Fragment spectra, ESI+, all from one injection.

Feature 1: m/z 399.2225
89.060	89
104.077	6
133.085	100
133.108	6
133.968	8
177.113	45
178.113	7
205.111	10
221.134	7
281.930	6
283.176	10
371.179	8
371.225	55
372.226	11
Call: C17H35O10+; most likely C17H34O10 as [M+H]+. No structure assigned. A better scan would help confirm this. Confidence 0.78. Observed at 176 s.
Ranked candidates for C17H34O10 [M+H]+: O=C(O)CCOCCOCCOCCOCCOCCOCCOCCO (31%); COC(=O)COCCOCCOCCOCCOCCOCCOCCO (4%); other (65%)
Peak assignments: 89.060: C4H9O2+; 283.176: C12H27O7+; 371.225: C16H35O9+ (loss of CO)

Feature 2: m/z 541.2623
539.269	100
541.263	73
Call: Ion formula probably C22H46KO12+. Another ion of the same compound would help confirm this. Some main peaks are unassigned, so the spectrum may be mixed. Observed at 177 s.

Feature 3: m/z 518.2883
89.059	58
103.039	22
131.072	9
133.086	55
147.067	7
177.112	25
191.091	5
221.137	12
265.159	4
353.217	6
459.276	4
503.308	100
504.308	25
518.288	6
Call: Low-mass fragments fit 103.039 C4H7O3+, 89.059 C4H9O2+. Possible markers: 89.059 (polyethylene glycol unit). Observed at 179 s.

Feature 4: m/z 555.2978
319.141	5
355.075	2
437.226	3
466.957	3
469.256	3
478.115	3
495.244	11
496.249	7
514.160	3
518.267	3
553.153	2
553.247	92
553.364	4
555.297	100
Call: Ion formula C23H48NaO13+; adduct and structure open. Another ion of the same compound would help confirm this. Observed at 180 s.

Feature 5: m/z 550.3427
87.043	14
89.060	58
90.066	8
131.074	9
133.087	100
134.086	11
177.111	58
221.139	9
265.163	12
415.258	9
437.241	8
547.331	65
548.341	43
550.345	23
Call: Ion formula C23H52NO13+; adduct and structure open. A better scan would help confirm this. Observed at 180 s.

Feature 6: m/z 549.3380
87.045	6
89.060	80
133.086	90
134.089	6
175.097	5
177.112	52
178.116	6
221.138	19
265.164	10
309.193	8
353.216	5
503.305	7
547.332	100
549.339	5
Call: Low-mass fragments fit 89.060 C4H9O2+, 87.045 C4H7O2+. Possible markers: 89.060 (polyethylene glycol unit). Observed at 181 s.

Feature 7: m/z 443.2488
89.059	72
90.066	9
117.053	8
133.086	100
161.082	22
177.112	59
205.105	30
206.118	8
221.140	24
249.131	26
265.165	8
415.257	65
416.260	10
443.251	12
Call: C19H39O11+; most likely C19H38O11 as [M+H]+. No structure assigned. A better scan would help confirm this. Confidence 0.73. Observed at 181 s.
Ranked candidates for C19H38O11 [M+H]+: O=C(O)CCOCCOCCOCCOCCOCCOCCOCCOCCO (27%); COC(=O)COCCOCCOCCOCCOCCOCCOCCOCCO (7%); other (66%)
Peak assignments: 89.059: C4H9O2+; 265.165: C12H25O6+; 443.251: C19H39O11+ (precursor)

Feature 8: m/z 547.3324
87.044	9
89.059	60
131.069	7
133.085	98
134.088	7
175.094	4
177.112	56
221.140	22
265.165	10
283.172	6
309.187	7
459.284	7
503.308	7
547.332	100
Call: [M+H]+ of C24H50O13, probably dodecaethylene glycol, OCCOCCOCCOCCOCCOCCOCCOCCOCCOCCOCCOCCO. Class: Organooxygen compounds. Confidence 0.71. Observed at 184 s.
Ranked candidates for C24H50O13 [M+H]+: dodecaethylene glycol, OCCOCCOCCOCCOCCOCCOCCOCCOCCOCCOCCOCCO (71%); other (29%)
Peak assignments: 87.044: C4H7O2+; 89.059: C4H9O2+; 265.165: C12H25O6+; 503.308: C22H47O12+ (loss of C2H4O); 547.332: C24H51O13+ (precursor)

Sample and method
Organism: Homo sapiens
MS platform: maXis impact HD
Study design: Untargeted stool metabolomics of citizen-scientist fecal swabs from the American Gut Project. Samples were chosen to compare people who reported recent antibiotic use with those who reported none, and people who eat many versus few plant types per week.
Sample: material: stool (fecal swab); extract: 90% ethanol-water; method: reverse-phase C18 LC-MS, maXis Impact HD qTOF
Dataset: American Gut Phase 1 - Metabolomics
Accession: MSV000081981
